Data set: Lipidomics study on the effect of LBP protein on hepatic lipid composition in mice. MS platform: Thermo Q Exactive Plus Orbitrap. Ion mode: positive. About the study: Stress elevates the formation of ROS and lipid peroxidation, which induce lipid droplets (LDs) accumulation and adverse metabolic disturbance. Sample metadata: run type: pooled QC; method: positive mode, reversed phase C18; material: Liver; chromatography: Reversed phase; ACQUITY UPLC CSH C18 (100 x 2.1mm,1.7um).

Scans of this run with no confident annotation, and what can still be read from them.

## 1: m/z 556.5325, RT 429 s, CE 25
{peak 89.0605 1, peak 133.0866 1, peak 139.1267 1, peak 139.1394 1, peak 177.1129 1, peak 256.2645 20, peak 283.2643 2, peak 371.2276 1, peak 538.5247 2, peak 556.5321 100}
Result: Ion formula C34H70NO4+; adduct and structure open.

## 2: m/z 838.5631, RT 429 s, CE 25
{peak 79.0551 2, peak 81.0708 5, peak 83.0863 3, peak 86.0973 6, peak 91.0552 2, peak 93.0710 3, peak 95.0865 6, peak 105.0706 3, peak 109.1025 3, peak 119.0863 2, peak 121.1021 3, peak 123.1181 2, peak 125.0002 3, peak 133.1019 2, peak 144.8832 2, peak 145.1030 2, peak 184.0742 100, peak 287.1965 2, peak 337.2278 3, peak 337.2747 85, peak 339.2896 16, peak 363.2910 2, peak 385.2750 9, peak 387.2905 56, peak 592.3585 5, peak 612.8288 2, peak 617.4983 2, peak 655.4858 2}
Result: Likely formula C46H80NO10P ([M+H]+, ion C46H81NO10P+).

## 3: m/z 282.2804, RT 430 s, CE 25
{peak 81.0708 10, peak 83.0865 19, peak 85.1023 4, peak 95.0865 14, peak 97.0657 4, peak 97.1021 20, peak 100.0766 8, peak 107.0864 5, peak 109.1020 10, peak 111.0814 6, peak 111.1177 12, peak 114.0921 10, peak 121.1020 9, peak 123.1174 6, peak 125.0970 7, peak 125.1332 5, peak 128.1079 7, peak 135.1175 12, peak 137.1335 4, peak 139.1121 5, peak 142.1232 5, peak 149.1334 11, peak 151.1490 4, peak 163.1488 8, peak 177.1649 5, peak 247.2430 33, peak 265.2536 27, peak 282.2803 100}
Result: Ion formula C18H36NO+; adduct and structure open.
Peaks: 81.0708 = C6H9+ | 83.0865 = C6H11+ | 85.1023 = C6H13+ | 95.0865 = C7H11+ | 97.0657 = C6H9O+ | 97.1021 = C7H13+ | 100.0766 = C5H10NO+ | 107.0864 = C8H11+ | 109.1020 = C8H13+ | 111.0814 = C7H11O+ | 111.1177 = C8H15+ | 114.0921 = C6H12NO+ | 123.1174 = C9H15+ | 125.0970 = C8H13O+ | 125.1332 = C9H17+ | 128.1079 = C7H14NO+ | 135.1175 = C10H15+ | 137.1335 = C10H17+ | 139.1121 = C9H15O+ | 142.1232 = C8H16NO+ | 149.1334 = C11H17+ | 151.1490 = C11H19+ | 282.2803 = C18H36NO+ (precursor)

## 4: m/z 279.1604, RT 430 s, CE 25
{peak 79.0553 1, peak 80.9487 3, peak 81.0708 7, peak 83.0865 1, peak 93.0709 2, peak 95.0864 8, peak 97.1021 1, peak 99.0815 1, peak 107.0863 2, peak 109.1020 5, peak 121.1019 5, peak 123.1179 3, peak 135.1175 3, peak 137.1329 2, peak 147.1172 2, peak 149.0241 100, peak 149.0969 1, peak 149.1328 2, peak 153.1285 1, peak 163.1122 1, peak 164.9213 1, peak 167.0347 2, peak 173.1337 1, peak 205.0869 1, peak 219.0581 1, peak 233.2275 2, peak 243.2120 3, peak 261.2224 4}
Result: Likely formula C16H22O4 ([M+H]+, ion C16H23O4+). The spectrum may be mixed.
Peaks: 81.0708 = C6H9+ | 95.0864 = C7H11+ | 109.1020 = C8H13+ | 149.0241 = C8H5O3+
Ranked candidates for C16H22O4 [M+H]+: Dibutyl phthalate, CCCCOC(=O)c1ccccc1C(=O)OCCCC 0.30 | Diisobutyl phthalate, CC(C)COC(=O)c1ccccc1C(=O)OCC(C)C 0.08 | other 0.62

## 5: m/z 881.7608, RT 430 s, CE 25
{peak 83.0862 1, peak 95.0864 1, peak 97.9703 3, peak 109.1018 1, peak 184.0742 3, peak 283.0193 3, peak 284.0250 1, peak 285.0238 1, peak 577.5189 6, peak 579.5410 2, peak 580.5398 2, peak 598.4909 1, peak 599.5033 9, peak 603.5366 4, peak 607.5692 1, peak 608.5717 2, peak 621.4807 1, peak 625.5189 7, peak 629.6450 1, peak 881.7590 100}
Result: Small ions: 109.1018 C8H13+, 95.0864 C7H11+, 83.0862 C6H11+.

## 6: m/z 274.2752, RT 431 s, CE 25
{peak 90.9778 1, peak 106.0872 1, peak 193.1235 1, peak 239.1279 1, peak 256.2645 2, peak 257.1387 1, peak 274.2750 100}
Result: Best ion formula, uncertain: C16H36NO2+.

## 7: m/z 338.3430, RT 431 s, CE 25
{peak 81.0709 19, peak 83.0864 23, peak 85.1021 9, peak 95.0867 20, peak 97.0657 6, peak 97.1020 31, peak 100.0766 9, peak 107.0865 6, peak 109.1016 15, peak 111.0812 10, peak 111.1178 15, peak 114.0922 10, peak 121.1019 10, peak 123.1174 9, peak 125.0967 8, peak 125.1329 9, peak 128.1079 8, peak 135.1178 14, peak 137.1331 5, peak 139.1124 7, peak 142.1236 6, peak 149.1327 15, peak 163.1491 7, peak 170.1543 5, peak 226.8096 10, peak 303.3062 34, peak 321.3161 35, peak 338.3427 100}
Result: Ion formula C22H44NO+; adduct and structure open.
Peaks: 81.0709 = C6H9+ | 83.0864 = C6H11+ | 85.1021 = C6H13+ | 95.0867 = C7H11+ | 97.0657 = C6H9O+ | 97.1020 = C7H13+ | 100.0766 = C5H10NO+ | 107.0865 = C8H11+ | 109.1016 = C8H13+ | 111.0812 = C7H11O+ | 111.1178 = C8H15+ | 114.0922 = C6H12NO+ | 123.1174 = C9H15+ | 125.0967 = C8H13O+ | 125.1329 = C9H17+ | 128.1079 = C7H14NO+ | 135.1178 = C10H15+ | 137.1331 = C10H17+ | 139.1124 = C9H15O+ | 142.1236 = C8H16NO+ | 163.1491 = C12H19+ | 303.3062 = C22H39+ (loss of H2O + NH3) | 338.3427 = C22H44NO+ (precursor)

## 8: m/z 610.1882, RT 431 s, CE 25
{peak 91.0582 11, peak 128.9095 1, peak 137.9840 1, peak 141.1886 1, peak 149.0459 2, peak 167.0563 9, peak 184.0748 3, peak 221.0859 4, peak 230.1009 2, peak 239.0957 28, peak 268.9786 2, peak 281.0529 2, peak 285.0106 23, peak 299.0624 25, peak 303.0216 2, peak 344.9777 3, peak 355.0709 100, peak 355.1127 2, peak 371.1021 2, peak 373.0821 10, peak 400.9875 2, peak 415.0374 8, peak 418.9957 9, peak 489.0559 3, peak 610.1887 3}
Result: Reads as siloxane background ion.

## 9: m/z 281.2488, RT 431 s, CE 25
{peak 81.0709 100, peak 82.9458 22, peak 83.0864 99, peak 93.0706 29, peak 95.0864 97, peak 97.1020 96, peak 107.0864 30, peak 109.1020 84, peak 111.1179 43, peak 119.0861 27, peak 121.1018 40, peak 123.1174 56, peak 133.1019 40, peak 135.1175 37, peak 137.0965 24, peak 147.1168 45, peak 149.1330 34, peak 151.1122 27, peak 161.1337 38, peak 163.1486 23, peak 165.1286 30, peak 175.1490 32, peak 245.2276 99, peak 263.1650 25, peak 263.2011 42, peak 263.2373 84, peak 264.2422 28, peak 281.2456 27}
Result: Ion formula C18H33O2+; adduct and structure open. A better scan would help confirm this.
Peaks: 81.0709 = C6H9+ | 83.0864 = C6H11+ | 93.0706 = C7H9+ | 95.0864 = C7H11+ | 97.1020 = C7H13+ | 107.0864 = C8H11+ | 109.1020 = C8H13+ | 111.1179 = C8H15+ | 119.0861 = C9H11+ | 123.1174 = C9H15+ | 133.1019 = C10H13+ | 135.1175 = C10H15+ | 137.0965 = C9H13O+ | 149.1330 = C11H17+ | 151.1122 = C10H15O+ | 163.1486 = C12H19+ | 165.1286 = C11H17O+ | 245.2276 = C18H29+ (loss of 2 H2O)

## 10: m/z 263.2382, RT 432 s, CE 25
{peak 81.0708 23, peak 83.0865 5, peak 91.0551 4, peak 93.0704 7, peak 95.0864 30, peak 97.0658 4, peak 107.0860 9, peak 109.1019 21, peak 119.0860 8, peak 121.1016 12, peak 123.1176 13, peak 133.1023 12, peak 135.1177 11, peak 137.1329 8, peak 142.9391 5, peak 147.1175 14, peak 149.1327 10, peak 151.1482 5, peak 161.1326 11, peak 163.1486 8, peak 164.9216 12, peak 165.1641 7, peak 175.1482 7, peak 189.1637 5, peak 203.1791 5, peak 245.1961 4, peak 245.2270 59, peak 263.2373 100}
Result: Small ions: 147.1175 C11H15+, 135.1177 C10H15+, 133.1023 C10H13+, 123.1176 C9H15+, 119.0860 C9H11+, 109.1019 C8H13+, 107.0860 C8H11+, 97.0658 C6H9O+, 95.0864 C7H11+, 93.0704 C7H9+, 91.0551 C7H7+, 83.0865 C6H11+, 81.0708 C6H9+.

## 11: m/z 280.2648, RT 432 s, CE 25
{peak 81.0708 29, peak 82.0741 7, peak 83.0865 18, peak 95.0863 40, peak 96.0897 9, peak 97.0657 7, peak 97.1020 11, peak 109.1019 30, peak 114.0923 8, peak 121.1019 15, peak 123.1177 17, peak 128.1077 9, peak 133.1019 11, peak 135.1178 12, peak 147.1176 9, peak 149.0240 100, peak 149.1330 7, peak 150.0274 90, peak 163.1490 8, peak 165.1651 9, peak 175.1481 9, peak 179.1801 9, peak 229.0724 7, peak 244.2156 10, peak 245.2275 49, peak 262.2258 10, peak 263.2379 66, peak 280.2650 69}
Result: Ion formula C18H34NO+; adduct and structure open. The spectrum may be mixed.

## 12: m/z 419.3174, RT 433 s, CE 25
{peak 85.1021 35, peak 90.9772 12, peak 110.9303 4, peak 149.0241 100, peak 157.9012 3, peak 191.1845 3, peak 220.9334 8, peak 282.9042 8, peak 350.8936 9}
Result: [M+H]+ of C26H42O4; probably Diisononyl phthalate, CC(C)CCCCCCOC(=O)c1ccccc1C(=O)OCCCCCCC(C)C or a near isomer.
Peaks: 85.1021 = C6H13+ | 149.0241 = C8H5O3+
Ranked candidates for C26H42O4 [M+H]+: Diisononyl phthalate, CC(C)CCCCCCOC(=O)c1ccccc1C(=O)OCCCCCCC(C)C 0.39 | Bis(3,5,5-trimethylhexyl) phthalate, CC(CCOC(=O)c1ccccc1C(=O)OCCC(C)CC(C)(C)C)CC(C)(C)C 0.04 | other 0.57

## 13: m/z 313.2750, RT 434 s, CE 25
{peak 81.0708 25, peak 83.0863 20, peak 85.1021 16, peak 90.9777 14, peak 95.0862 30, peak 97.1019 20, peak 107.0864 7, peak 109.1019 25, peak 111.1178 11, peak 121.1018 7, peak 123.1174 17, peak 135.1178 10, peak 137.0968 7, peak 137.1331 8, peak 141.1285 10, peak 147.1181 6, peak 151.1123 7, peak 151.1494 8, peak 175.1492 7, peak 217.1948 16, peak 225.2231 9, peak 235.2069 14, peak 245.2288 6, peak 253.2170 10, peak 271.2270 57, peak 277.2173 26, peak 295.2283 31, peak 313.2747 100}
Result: Ion formula C19H37O3+; adduct and structure open.
Peaks: 81.0708 = C6H9+ | 83.0863 = C6H11+ | 85.1021 = C6H13+ | 95.0862 = C7H11+ | 97.1019 = C7H13+ | 107.0864 = C8H11+ | 109.1019 = C8H13+ | 111.1178 = C8H15+ | 123.1174 = C9H15+ | 135.1178 = C10H15+ | 137.0968 = C9H13O+ | 137.1331 = C10H17+ | 141.1285 = C9H17O+ | 147.1181 = C11H15+ | 151.1123 = C10H15O+ | 151.1494 = C11H19+ | 225.2231 = C15H29O+ (loss of C4H8O2) | 235.2069 = C16H27O+ (loss of C3H10O2) | 245.2288 = C18H29+ (loss of CH8O3) | 313.2747 = C19H37O3+ (precursor)

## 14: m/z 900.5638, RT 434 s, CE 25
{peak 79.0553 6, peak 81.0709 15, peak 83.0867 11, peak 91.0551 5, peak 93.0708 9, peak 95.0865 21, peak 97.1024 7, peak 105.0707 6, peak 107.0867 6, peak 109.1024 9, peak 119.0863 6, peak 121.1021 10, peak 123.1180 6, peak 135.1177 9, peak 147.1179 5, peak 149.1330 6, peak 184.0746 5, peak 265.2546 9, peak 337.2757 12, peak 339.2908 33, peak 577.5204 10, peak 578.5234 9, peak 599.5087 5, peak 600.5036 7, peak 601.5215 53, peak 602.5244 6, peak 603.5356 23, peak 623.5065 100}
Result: Tentatively the lipid PI 38:6 (C47H79O13P, [M+NH4]+).
Peaks: 79.0553 = C6H7+ | 81.0709 = C6H9+ | 83.0867 = C6H11+ | 91.0551 = C7H7+ | 93.0708 = C7H9+ | 95.0865 = C7H11+ | 97.1024 = C7H13+ | 105.0707 = C8H9+ | 107.0867 = C8H11+ | 109.1024 = C8H13+ | 119.0863 = C9H11+ | 123.1180 = C9H15+ | 135.1177 = C10H15+ | 147.1179 = C11H15+ | 149.1330 = C11H17+ | 184.0746 = C5H15NO4P+ | 265.2546 = C18H33O+ | 337.2757 = C21H37O3+ | 339.2908 = C21H39O3+ | 599.5087 = C39H67O4+ | 600.5036 = C38H66NO4+ | 601.5215 = C39H69O4+

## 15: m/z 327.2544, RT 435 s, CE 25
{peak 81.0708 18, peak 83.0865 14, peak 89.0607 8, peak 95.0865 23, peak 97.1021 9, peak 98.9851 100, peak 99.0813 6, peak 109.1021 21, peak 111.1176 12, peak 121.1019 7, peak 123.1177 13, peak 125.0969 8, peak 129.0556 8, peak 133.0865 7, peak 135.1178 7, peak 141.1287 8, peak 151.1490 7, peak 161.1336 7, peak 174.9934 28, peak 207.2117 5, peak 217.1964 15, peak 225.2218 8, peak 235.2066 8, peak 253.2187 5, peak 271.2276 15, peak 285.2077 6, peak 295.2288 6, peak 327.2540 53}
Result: Ion formula C19H35O4+; adduct and structure open. A better scan would help confirm this.

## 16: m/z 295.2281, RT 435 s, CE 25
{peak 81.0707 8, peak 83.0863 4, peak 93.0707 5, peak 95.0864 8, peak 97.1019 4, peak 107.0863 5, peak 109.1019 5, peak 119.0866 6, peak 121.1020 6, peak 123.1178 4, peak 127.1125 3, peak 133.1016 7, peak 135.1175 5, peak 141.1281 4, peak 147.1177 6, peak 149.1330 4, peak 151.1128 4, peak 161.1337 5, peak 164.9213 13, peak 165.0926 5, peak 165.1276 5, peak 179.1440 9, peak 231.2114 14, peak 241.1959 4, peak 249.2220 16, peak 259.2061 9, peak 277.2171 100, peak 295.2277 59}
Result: Likely formula C18H30O3 ([M+H]+, ion C18H31O3+).

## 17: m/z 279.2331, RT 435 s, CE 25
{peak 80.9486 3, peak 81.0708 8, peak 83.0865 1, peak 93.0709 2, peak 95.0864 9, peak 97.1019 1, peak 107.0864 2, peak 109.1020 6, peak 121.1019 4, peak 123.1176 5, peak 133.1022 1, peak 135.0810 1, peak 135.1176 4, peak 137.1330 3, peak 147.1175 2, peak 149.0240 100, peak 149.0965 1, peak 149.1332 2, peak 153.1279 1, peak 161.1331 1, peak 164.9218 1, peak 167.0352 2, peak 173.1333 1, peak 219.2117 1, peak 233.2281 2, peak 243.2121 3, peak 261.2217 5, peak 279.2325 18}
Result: Ion formula C18H31O2+; adduct and structure open. Much of the strong signal is not assigned to this ion. The spectrum may be mixed.

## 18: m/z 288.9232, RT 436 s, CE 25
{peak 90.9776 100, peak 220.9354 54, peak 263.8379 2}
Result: Reads as inorganic or metal-containing ion. A better scan would help confirm this.

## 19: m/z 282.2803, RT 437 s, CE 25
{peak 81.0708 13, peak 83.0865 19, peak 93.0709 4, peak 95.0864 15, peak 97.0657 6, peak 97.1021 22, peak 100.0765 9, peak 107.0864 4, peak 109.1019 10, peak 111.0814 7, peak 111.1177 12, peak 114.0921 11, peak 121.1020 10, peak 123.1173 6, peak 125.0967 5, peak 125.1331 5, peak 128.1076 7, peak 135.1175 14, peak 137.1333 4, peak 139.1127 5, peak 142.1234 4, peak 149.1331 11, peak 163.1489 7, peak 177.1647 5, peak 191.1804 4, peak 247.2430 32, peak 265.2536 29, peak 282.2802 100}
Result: Ion formula C18H36NO+; adduct and structure open.
Peaks: 81.0708 = C6H9+ | 83.0865 = C6H11+ | 93.0709 = C7H9+ | 95.0864 = C7H11+ | 97.0657 = C6H9O+ | 97.1021 = C7H13+ | 100.0765 = C5H10NO+ | 107.0864 = C8H11+ | 109.1019 = C8H13+ | 111.0814 = C7H11O+ | 111.1177 = C8H15+ | 114.0921 = C6H12NO+ | 123.1173 = C9H15+ | 125.0967 = C8H13O+ | 125.1331 = C9H17+ | 128.1076 = C7H14NO+ | 135.1175 = C10H15+ | 137.1333 = C10H17+ | 139.1127 = C9H15O+ | 142.1234 = C8H16NO+ | 149.1331 = C11H17+ | 282.2802 = C18H36NO+ (precursor)
